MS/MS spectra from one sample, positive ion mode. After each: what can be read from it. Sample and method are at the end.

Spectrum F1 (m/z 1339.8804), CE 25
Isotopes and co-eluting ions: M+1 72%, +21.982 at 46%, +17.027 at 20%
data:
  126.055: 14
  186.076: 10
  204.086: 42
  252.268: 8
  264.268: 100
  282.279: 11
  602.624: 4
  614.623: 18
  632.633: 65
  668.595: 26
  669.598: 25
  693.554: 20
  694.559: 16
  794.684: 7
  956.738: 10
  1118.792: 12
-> Ion C68H127N2O23+, likely [M+H]+ of C68H126N2O23; structure open. It comes off at 12.4 min.
Possible structures for C68H126N2O23 [M+H]+ (probability): Gb4Cer d18:1/24:0, CCCCCCCCCCCCCC=CC(O)C(COC1OC(CO)C(OC2OC(CO)C(OC3OC(CO)C(O)C(OC4OC(CO)C(O)C(O)C4NC(C)=O)C3O)C(O)C2O)C(O)C1O)NC(=O)CCCCCCCCCCCCCCCCCCCCCCC: 0.07 | iGb4Cer d18:1/24:0, CCCCCCCCCCCCCC=CC(O)C(COC1OC(CO)C(OC2OC(CO)C(O)C(OC3OC(CO)C(O)C(OC4OC(CO)C(O)C(O)C4NC(C)=O)C3O)C2O)C(O)C1O)NC(=O)CCCCCCCCCCCCCCCCCCCCCCC: 0.05 | other: 0.88

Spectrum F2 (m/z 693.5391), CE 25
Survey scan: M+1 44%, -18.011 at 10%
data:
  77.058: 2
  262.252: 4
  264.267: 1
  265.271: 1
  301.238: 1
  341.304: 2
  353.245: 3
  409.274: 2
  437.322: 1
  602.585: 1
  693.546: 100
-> The ion is C43H74NaO5+. This ion alone may not settle the call. It comes off at 12.4 min.

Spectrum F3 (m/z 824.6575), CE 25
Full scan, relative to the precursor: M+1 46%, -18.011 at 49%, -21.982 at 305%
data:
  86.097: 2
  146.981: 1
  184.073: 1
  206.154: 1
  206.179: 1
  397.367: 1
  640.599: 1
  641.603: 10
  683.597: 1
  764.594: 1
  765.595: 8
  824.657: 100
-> Likely the lipid HexCer 40:0;O3 (C46H91NO9, [M+Na]+). This ion alone may not settle the call. It comes off at 12.4 min.

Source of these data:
Organism: Mus musculus
MS platform: Thermo Q Exactive Plus Orbitrap
Sample metadata: material: liver; time: 3 h NAC; method: positive mode, reversed phase C18; treatment: 24 h fasting then N-acetylcysteine; genotype: wild type
Dataset: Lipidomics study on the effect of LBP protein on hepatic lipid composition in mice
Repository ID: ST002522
